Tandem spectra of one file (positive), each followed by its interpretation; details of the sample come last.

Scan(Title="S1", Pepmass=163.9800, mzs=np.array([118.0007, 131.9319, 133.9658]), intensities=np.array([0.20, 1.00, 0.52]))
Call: Likely inorganic or metal-containing ion. Confidence 0.80. Retention 25 s.

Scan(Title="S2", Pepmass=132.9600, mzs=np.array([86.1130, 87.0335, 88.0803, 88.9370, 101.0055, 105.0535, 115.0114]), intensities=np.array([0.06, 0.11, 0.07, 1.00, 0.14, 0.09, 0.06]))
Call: Likely inorganic or metal-containing ion. A better scan would help confirm this. Confidence 0.78. Retention 28 s.

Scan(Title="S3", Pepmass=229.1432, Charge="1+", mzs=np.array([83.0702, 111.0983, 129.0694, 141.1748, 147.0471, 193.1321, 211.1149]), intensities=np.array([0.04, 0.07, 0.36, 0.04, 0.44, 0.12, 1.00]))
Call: Ion formula probably C12H21O4+. A better scan would help confirm this. Some main peaks are unassigned, so the spectrum may be mixed. Retention 27 s.

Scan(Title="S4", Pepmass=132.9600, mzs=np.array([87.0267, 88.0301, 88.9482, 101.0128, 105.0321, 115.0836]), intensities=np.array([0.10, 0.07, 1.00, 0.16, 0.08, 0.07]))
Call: Likely inorganic or metal-containing ion. A better scan would help confirm this. Confidence 0.78. Retention 27 s.

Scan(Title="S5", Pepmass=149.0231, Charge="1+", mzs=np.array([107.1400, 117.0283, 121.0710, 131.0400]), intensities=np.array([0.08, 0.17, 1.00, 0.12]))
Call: Ion formula probably C8H5O3+. A better scan would help confirm this. Some main peaks are unassigned, so the spectrum may be mixed. Retention 28 s.

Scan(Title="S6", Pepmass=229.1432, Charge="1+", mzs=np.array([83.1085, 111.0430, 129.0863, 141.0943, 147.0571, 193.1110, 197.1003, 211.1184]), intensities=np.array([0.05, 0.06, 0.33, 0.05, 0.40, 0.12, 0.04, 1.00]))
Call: Ion formula probably C12H21O4+. A better scan would help confirm this. Some main peaks are unassigned, so the spectrum may be mixed. Retention 28 s.

Scan(Title="S7", Pepmass=229.1432, Charge="1+", mzs=np.array([111.1128, 129.0894, 141.1398, 147.0559, 193.1137, 211.1341]), intensities=np.array([0.06, 0.34, 0.04, 0.39, 0.11, 1.00]), label=["", "", "", "", "", "C12H19O3+ (H2O lost)"])
Call: Ion C12H21O4+, likely [M+H]+ of C12H20O4; structure open. A better scan would help confirm this. Confidence 0.72. Retention 26 s.

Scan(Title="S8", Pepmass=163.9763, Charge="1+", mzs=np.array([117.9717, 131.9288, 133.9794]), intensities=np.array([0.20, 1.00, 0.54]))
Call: Likely inorganic or metal-containing ion. Confidence 0.65. Retention 28 s.

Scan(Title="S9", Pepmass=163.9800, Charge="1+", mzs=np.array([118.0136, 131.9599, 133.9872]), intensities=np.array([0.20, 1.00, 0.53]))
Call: Likely inorganic or metal-containing ion. A better scan would help confirm this. Confidence 0.78. Retention 29 s.

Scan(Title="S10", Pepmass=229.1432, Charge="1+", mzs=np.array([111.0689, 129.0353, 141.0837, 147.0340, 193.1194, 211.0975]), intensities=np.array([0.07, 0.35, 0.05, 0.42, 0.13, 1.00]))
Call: Ion formula probably C12H21O4+. A better scan would help confirm this. Some main peaks are unassigned, so the spectrum may be mixed. Retention 24 s.

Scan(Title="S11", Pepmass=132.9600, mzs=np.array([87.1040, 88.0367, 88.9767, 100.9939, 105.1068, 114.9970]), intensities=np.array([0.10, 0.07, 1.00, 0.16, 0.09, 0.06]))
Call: Likely inorganic or metal-containing ion. A better scan would help confirm this. Confidence 0.78. Retention 29 s.

Scan(Title="S12", Pepmass=229.1432, Charge="1+", mzs=np.array([111.0854, 129.0693, 141.0487, 147.0561, 193.1313, 211.1321]), intensities=np.array([0.06, 0.33, 0.05, 0.41, 0.12, 1.00]), label=["", "C10H9+", "", "", "", "C12H19O3+ (H2O lost)"])
Call: Ion C12H21O4+, likely [M+H]+ of C12H20O4; structure open. A better scan would help confirm this. Confidence 0.73. Retention 25 s.

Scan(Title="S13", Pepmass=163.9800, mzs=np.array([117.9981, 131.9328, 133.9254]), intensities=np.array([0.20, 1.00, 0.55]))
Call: Likely inorganic or metal-containing ion. A better scan would help confirm this. Confidence 0.78. Retention 27 s.

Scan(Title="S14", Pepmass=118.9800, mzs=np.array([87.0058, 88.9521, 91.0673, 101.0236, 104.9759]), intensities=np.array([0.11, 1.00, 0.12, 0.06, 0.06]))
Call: Likely inorganic or metal-containing ion. A better scan would help confirm this. Confidence 0.78. Retention 24 s.

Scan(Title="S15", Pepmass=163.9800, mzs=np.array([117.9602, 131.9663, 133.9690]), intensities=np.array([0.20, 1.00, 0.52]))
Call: Likely inorganic or metal-containing ion. A better scan would help confirm this. Confidence 0.78. Retention 25 s.

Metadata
Sample origin: Homo sapiens
Instrument: LTQ Orbitrap Velos (Thermo Scientific)
Sample: material: maternal plasma
Dataset: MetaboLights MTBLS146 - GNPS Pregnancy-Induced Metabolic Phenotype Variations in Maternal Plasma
